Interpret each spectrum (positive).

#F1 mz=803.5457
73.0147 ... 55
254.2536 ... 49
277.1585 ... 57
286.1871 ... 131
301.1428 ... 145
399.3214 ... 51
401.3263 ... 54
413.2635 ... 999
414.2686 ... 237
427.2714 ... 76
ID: Best ion formula, uncertain: C48H76NaO8+. This scan alone may not settle the call. Retention time: 429 s.
Assigned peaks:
  m/z 413.2635 C24H38NaO4+
  m/z 401.3263 C23H45O5+
Structure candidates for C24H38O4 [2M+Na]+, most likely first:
  Dioctyl Phthalate, CCCCCCCCOC(=O)c1ccccc1C(=O)OCCCCCCCC: 0.07
  CCCCCCC(C)OC(=O)c1ccccc1C(=O)OC(C)CCCCCC: 0.04
  Diisooctyl phthalate, CC(C)CCCCCOC(=O)c1ccccc1C(=O)OCCCCCC(C)C: 0.04
  other: 0.85

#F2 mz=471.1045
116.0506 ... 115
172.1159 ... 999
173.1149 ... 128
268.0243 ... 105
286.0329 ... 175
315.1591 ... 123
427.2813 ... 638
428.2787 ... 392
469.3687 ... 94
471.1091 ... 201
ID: Best ion formula, uncertain: C26H16N4NaO4+. This ion alone may not settle the call. Retention time: 431 s.

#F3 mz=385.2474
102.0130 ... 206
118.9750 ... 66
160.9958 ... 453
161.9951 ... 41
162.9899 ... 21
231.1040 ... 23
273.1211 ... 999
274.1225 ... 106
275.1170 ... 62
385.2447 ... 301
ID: C19H37N4S2+; most likely C19H36N4S2 as [M+H]+. No structure assigned. Retention time: 435 s.
Assigned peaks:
  m/z 385.2447 C19H37N4S2+ precursor
  m/z 273.1211 C11H21N4S2+ (C8H16 lost)
  m/z 118.9750 C2H3N2S2+
Structure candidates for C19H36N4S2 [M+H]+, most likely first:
  4,6-bis(octylsulfanyl)-1,3,5-triazin-2-amine, CCCCCCCCSc1nc(N)nc(SCCCCCCCC)n1: 0.23
  6-(dioctylamino)-1H-1,3,5-triazine-2,4-dithione, CCCCCCCCN(CCCCCCCC)c1nc(=S)[nH]c(=S)[nH]1: 0.09
  CCCCC(CC)CSc1nc(N)nc(SCC(CC)CCCC)n1 (in silico): 0.07
  6-[bis(2-ethylhexyl)amino]-1H-1,3,5-triazine-2,4-dithione, CCCCC(CC)CN(CC(CC)CCCC)c1nc(=S)[nH]c(=S)[nH]1: 0.03
  other: 0.58

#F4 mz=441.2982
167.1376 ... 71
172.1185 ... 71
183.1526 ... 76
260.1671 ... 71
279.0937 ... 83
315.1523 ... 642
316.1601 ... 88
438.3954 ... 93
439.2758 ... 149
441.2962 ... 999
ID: Best ion formula, uncertain: C26H42NaO4+. Retention time: 435 s.

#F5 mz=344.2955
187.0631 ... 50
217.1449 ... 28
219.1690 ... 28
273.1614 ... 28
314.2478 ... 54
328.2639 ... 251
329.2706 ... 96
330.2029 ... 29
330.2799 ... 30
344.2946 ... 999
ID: Best ion formula, uncertain: C23H38NO+. This scan alone may not settle the call. Retention time: 443 s.
Assigned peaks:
  m/z 344.2946 C23H38NO+ precursor
  m/z 330.2799 C22H36NO+ (CH2 lost)
  m/z 328.2639 C22H34NO+ (CH4 lost)
  m/z 314.2478 C21H32NO+ (C2H6 lost)

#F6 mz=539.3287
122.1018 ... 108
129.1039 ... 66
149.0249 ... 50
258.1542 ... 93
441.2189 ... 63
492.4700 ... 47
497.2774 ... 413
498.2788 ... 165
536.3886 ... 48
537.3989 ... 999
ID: Best ion formula, uncertain: C31H49NaO4P+. This ion alone may not settle the call. Much of the strong signal is not assigned to this ion. Retention time: 447 s.

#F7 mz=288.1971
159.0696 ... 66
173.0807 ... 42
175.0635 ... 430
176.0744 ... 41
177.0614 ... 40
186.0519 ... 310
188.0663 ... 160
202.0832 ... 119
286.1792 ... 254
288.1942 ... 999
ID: Ion formula C18H26NO2+; adduct and structure open. This scan alone may not settle the call. Retention time: 456 s.

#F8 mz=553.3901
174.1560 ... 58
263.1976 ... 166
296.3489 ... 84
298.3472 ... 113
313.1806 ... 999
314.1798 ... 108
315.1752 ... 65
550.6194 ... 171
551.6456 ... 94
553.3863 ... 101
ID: Best ion formula, uncertain: C30H58NaO5S+. Retention time: 464 s.
Structure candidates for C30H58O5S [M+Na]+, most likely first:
  Didodecyl 3,3'-sulphinylbispropionate, CCCCCCCCCCCCOC(=O)CC[S+]([O-])CCC(=O)OCCCCCCCCCCCC: 0.25
  other: 0.75

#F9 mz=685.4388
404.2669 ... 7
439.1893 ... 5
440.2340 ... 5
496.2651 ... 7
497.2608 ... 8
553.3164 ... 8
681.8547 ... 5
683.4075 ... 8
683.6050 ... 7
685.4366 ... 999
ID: Ion formula C42H63NaO4P+; adduct and structure open. This ion alone may not settle the call. Retention time: 470 s.

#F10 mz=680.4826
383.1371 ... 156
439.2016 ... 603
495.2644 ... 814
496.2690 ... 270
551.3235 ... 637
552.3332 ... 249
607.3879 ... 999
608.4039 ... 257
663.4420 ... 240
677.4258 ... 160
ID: [M+NH4]+ of C42H63O4P, probably Tris(2,4-di-tert-butylphenyl)phosphate, CC(C)(C)c1ccc(OP(=O)(Oc2ccc(C(C)(C)C)cc2C(C)(C)C)Oc2ccc(C(C)(C)C)cc2C(C)(C)C)c(C(C)(C)C)c1. Retention time: 475 s.
Assigned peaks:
  m/z 607.3879 C38H56O4P+ (C4H11N lost)
  m/z 551.3235 C34H48O4P+ (C8H19N lost)
  m/z 495.2644 C30H40O4P+ (C12H27N lost)
  m/z 439.2016 C26H32O4P+
  m/z 383.1371 C22H24O4P+
Structure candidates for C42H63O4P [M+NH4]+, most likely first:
  Tris(2,4-di-tert-butylphenyl)phosphate, CC(C)(C)c1ccc(OP(=O)(Oc2ccc(C(C)(C)C)cc2C(C)(C)C)Oc2ccc(C(C)(C)C)cc2C(C)(C)C)c(C(C)(C)C)c1: 0.75
  other: 0.25

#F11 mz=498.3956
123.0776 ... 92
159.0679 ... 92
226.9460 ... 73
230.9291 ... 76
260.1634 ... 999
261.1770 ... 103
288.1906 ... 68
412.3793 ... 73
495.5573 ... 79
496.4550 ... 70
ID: Best ion formula, uncertain: C32H52NO3+. Retention time: 487 s.
Assigned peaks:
  m/z 260.1634 C16H22NO2+

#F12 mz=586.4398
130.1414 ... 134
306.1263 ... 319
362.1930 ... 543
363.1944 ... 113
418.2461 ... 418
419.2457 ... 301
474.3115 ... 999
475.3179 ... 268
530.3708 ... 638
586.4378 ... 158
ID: C36H61NO3P+; most likely C36H60NO3P as [M+H]+. No structure assigned. Retention time: 495 s.
Assigned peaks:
  m/z 586.4378 C36H61NO3P+ precursor
  m/z 530.3708 C32H53NO3P+ (C4H8 lost)
  m/z 474.3115 C28H45NO3P+ (C8H16 lost)
  m/z 418.2461 C24H37NO3P+ (C12H24 lost)
Structure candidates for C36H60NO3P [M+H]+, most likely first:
  CCCCN(CCCC)P(=O)(Oc1ccc(C(C)(C)C)cc1C(C)(C)C)Oc1ccc(C(C)(C)C)cc1C(C)(C)C (in silico): 0.11
  CC(C)(C)c1cc(C(C)(C)C)c(OP(N)(=O)Oc2c(C(C)(C)C)cc(C(C)(C)C)cc2C(C)(C)C)c(C(C)(C)C)c1 (in silico): 0.03
  other: 0.86

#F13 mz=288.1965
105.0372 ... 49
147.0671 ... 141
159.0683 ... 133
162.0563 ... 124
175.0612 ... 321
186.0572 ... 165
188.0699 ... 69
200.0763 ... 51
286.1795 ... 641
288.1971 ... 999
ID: Ion formula C18H26NO2+; adduct and structure open. Retention time: 505 s.

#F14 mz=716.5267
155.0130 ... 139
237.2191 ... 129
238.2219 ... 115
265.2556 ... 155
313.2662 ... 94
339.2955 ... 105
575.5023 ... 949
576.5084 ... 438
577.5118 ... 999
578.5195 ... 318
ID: C39H75NO8P+; most likely C39H74NO8P as [M+H]+. No structure assigned. Likely class: Glycerophospholipids. Retention time: 514 s.
Assigned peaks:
  m/z 575.5023 C37H67O4+ (C2H8NO4P lost)
  m/z 265.2556 C18H33O+
  m/z 237.2191 C16H29O+

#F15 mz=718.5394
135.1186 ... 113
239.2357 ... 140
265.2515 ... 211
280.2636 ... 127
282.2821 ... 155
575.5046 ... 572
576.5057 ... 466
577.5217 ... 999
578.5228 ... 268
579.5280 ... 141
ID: Likely the lipid PE 34:1 (C39H76NO8P, [M+H]+). Retention time: 516 s.
Assigned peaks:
  m/z 577.5217 C37H69O4+ (C2H8NO4P lost)
  m/z 576.5057 C33H71NO4P+ (C6H6O4 lost)
  m/z 575.5046 C37H67O4+ (C2H10NO4P lost)
  m/z 282.2821 C18H36NO+
  m/z 280.2636 C18H34NO+
  m/z 265.2515 C18H33O+
  m/z 239.2357 C16H31O+
  m/z 135.1186 C10H15+

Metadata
Sample origin: Pseudomonas aeruginosa
Instrument: microTOF LC
Genotype: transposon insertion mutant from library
Strain: PA14
Extract: ethyl acetate/methanol
Dataset: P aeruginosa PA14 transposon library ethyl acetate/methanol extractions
